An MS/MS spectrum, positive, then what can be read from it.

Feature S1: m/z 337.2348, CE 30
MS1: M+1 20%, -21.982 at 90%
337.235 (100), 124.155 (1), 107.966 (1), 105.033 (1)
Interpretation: Ion formula C18H34NaO4+; adduct and structure open. This ion alone may not settle the call. RT = 967 s

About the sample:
MS platform: Thermo Q Exactive Orbitrap
Study design: Mouse intestinal contents were profiled by untargeted metabolomics to see how enterotoxigenic Bacteroides fragilis and its toxin BFT change the gut metabolome.
Preparation in this study: Intestinal contents lysed in acetonitrile/methanol/ammonium bicarbonate, proteins precipitated with methanol, dried and reconstituted; RPLC positive mode on Hypersil Gold C18, Q Exactive HF Orbitrap, 30 min gradient.
Run type: pooled QC
Sample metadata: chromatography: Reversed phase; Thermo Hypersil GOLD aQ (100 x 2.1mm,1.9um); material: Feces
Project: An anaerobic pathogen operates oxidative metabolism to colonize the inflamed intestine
